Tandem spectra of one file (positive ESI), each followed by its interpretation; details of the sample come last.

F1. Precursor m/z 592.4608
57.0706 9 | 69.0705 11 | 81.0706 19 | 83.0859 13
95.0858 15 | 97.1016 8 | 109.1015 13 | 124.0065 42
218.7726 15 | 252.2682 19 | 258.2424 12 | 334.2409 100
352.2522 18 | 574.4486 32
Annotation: Ion formula C32H66NO6S+; adduct and structure open. It comes off at 12.8 min.

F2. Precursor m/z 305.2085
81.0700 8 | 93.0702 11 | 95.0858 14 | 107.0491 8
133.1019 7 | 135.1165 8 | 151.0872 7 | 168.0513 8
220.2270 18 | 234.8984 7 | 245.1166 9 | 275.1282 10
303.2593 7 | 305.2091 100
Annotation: Ion formula C17H30NaO3+; adduct and structure open. This ion alone may not settle the call. It comes off at 12.1 min.

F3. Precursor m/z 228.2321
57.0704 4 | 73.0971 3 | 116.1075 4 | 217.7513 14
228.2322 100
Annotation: Ion C14H30NO+, likely [M+H]+ of C14H29NO; structure open. It comes off at 17.9 min.

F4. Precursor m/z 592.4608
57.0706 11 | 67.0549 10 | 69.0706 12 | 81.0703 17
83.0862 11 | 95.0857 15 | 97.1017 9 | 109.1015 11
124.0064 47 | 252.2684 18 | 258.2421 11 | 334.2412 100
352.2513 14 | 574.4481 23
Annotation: [M+H]+ of C32H65NO6S; a weak lead is CC(C)CCCCCCCCCCCC(O)C(CS(=O)(=O)O)NC(=O)C(O)CCCCCCCCCCC(C)C or something close to it. Class: Fatty Acyls. Estimated probability 0.51. It comes off at 14.1 min.
Annotated peaks: 57.0706: C4H9+; 67.0549: C5H7+; 69.0706: C5H9+; 81.0703: C6H9+; 83.0862: C6H11+; 95.0857: C7H11+; 97.1017: C7H13+; 109.1015: C8H13+; 124.0064: C2H6NO3S+; 252.2684: C17H34N+; 334.2412: C17H36NO3S+
Possible structures for C32H65NO6S [M+H]+ (probability): CC(C)CCCCCCCCCCCC(O)C(CS(=O)(=O)O)NC(=O)C(O)CCCCCCCCCCC(C)C, p=18%; CCCCCCCCCCCCCCC(O)C(CS(=O)(=O)O)NC(=O)C(O)CCCCCCCCCCCCC, p=12%; other, p=70%

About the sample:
Species: Synechococcus sp. PCC 7502
Acquired on: Q Exactive HF
Extract: solid phase extraction
Setting: shaking flask culture
Material: culture supernatant
Data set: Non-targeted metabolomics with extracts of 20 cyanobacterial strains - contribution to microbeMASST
